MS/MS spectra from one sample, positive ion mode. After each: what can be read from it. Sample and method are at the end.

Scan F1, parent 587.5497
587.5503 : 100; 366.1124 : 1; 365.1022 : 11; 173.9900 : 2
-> Composition C36H72N2NaO2+; not identified further. This ion alone may not settle the call. Retention time: 13.1 min.

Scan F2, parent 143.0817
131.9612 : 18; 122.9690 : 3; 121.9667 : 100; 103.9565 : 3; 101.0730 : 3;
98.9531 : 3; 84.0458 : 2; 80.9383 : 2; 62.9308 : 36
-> Ion formula probably C6H11N2O2+. Much of the strong signal is not assigned to this ion. Retention time: 13.1 min.

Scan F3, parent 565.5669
565.5671 : 11 <precursor>; 365.1060 : 13; 328.3374 : 7; 327.3384 : 24 <C20H43N2O+>; 311.3132 : 28;
310.3111 : 100 <C20H40NO+>; 309.3279 : 13 <C20H41N2+>; 300.3088 : 3; 299.3059 : 22 <C18H39N2O+>; 283.2824 : 24;
282.2802 : 93 <C18H36NO+>; 281.2955 : 17 <C18H37N2+>
-> [M+H]+ of C36H72N2O2; a weak lead is N-[2-(hexadecanoylamino)ethyl]octadecanamide, CCCCCCCCCCCCCCCCCC(=O)NCCNC(=O)CCCCCCCCCCCCCCC or something close to it. Class: Fatty Acyls. Retention time: 13.1 min.
Possible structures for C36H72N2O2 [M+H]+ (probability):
  N-[2-(hexadecanoylamino)ethyl]octadecanamide, CCCCCCCCCCCCCCCCCC(=O)NCCNC(=O)CCCCCCCCCCCCCCC 0.63
  not listed 0.37

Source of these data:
Source given for the study: food metagenome
Instrument: maXis
Study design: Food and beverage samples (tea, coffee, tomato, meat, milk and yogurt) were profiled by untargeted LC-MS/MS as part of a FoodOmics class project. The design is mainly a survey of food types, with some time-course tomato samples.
Extract: ethanol
Material: yogurt
Method: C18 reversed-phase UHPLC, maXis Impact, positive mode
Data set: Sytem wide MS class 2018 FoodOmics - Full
